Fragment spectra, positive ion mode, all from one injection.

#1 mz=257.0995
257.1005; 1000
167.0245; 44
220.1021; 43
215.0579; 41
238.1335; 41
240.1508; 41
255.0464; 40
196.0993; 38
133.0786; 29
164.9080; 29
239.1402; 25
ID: Best ion formula, uncertain: C10H18NaO6+. Retention time: 2.5 min.

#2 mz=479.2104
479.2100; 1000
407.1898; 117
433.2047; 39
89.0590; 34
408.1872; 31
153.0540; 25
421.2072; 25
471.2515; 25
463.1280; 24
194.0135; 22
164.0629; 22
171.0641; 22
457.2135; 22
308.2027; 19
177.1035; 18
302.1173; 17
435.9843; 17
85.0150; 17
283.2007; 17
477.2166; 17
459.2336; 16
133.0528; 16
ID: Losses from the precursor: CH2O2 to 433.2047. Small ions: 89.0590 C4H9O2+. Commonly read as 89.0590 (polyethylene glycol unit), though other structures fit. No confident formula. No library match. Retention time: 3.1 min.

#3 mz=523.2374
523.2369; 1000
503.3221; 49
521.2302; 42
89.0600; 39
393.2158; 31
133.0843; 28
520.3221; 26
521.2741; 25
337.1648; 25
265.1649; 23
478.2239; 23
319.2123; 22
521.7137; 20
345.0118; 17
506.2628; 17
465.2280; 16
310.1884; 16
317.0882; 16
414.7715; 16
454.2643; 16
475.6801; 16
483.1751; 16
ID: Small ions: 89.0600 C4H9O2+. Commonly read as 89.0600 (polyethylene glycol unit), though other structures fit. No confident formula. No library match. Retention time: 3.2 min.

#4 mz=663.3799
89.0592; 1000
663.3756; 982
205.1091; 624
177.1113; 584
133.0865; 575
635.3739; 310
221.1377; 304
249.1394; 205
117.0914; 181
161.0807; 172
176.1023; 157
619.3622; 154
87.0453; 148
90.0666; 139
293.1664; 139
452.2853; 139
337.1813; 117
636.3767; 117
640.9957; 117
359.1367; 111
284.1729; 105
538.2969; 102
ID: Small ions: 117.0914 C6H13O2+, 89.0592 C4H9O2+. Commonly read as 89.0592 (polyethylene glycol unit), though other structures fit. No confident formula. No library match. Retention time: 3.5 min.

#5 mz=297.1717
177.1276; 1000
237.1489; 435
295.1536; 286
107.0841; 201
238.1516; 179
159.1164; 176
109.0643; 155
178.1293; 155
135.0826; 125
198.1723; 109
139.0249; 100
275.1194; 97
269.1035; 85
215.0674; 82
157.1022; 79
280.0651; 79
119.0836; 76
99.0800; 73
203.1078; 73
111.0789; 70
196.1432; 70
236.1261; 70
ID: Best ion formula, uncertain: C16H25O5+. Possibly formed in the source. Retention time: 4.7 min.
Peaks:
m/z 237.1489 C14H21O3+ loss of C2H4O2
m/z 177.1276 C12H17O+
m/z 159.1164 C12H15+
m/z 109.0643 C7H9O+
m/z 99.0800 C6H11O+

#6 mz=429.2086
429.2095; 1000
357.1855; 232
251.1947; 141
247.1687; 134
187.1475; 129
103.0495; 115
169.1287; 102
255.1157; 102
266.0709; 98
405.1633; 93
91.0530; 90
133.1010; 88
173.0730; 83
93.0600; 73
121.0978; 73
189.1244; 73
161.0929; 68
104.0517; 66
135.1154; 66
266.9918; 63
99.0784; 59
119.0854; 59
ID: Small ions: 119.0854 C9H11+, 103.0495 C3H7N2O2+. No confident formula. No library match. Retention time: 5.6 min.

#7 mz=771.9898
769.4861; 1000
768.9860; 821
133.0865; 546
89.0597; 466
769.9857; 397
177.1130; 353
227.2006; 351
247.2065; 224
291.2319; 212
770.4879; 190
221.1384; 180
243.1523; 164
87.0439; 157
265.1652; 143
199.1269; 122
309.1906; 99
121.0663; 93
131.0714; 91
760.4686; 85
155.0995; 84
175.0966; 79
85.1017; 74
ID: Small ions: 89.0597 C4H9O2+, 87.0439 C4H7O2+, 85.1017 C6H13+. Commonly read as 89.0597 (polyethylene glycol unit), though other structures fit. No confident formula. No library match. Retention time: 6.2 min.

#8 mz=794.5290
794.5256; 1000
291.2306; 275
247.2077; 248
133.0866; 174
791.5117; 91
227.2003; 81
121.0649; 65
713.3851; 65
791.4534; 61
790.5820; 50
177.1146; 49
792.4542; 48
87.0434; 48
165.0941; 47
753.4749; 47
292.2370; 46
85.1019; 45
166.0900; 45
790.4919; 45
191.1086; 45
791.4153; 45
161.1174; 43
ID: Small ions: 161.1174 C8H17O3+, 121.0649 C8H9O+, 87.0434 C4H7O2+, 85.1019 C6H13+. No confident formula. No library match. Retention time: 6.8 min.

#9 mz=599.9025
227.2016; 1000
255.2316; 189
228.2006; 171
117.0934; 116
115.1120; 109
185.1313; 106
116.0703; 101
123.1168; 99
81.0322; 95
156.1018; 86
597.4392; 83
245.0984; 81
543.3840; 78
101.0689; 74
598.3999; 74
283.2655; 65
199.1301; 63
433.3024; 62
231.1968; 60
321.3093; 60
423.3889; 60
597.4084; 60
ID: Small ions: 156.1018 C8H14NO2+, 123.1168 C9H15+, 116.0703 C5H10NO2+, 115.1120 C7H15O+. No confident formula. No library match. Retention time: 8.5 min.

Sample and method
Species: Homo sapiens
Acquired on: maXis impact HD
Study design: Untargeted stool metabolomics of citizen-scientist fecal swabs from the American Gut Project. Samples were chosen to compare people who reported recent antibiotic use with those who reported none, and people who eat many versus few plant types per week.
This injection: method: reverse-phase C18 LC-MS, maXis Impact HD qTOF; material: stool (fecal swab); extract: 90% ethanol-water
Study: American Gut Phase 1 - Metabolomics
